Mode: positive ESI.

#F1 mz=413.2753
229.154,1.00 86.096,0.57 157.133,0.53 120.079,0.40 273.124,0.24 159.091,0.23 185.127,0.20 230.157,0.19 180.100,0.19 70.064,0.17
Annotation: C20H37N4O5+; most likely C20H36N4O5 as [M+H]+. No structure assigned. Class: Polypeptides. Confidence 0.95. It comes off at 184 s.
Fragment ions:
  70.064: C4H8N+
  86.096: C5H12N+
  159.091: C10H11N2+
  180.100: C10H14NO2+
  185.127: C9H17N2O2+

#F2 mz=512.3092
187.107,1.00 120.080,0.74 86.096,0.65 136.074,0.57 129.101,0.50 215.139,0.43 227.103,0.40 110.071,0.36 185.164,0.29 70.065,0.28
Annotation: Fragments with one fitting formula: 86.096 C5H12N+, 70.065 C4H8N+. Commonly read as 86.096 (leucine or isoleucine immonium), 70.065 (proline immonium), though other structures fit. It comes off at 180 s.

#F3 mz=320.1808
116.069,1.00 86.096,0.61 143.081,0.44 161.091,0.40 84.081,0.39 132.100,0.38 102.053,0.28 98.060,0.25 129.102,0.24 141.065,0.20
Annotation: C13H26N3O6+; most likely C13H25N3O6 as [M+H]+. No structure assigned. Confidence 0.87. It comes off at 45 s.
Fragment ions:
  84.081: C5H10N+
  86.096: C5H12N+
  98.060: C5H8NO+
  116.069: C5H10NO2+
  129.102: C6H13N2O+ loss of C7H13NO5
  132.100: C6H14NO2+ loss of C7H12N2O4
  141.065: C6H9N2O2+ loss of C7H17NO4
  143.081: C6H11N2O2+ loss of C7H15NO4
  161.091: C6H13N2O3+ loss of C7H13NO3
Possible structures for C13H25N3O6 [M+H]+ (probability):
  Ser-Thr-Ile, CCC(C)C(NC(=O)C(NC(=O)C(N)CO)C(C)O)C(=O)O (0.14)
  Ser-Thr-Leu, CC(C)CC(NC(=O)C(NC(=O)C(N)CO)C(C)O)C(=O)O (0.10)
  none of these (0.76)

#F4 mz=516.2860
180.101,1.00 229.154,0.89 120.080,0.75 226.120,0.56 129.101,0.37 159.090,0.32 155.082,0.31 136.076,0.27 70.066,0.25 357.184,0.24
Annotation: Fragments with one fitting formula: 159.090 C10H11N2+, 129.101 C6H13N2O+. Commonly read as 159.090 (tryptophan immonium), though other structures fit. It comes off at 207 s.

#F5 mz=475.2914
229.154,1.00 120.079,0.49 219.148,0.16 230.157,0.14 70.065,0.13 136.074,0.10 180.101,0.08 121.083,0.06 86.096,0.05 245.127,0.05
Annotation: The ion is C25H39N4O5+. It comes off at 200 s.

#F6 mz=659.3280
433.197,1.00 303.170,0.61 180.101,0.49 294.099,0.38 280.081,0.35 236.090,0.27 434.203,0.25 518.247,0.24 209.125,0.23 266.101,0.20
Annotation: Not annotated. It comes off at 227 s.

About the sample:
Species: Homo sapiens
Mass spectrometer: maXis
Study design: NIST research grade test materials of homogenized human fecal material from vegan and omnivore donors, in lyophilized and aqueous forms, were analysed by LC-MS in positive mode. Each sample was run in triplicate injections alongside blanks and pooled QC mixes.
Material: homogenized human fecal material
Method: positive polarity, maXis Q-TOF
Data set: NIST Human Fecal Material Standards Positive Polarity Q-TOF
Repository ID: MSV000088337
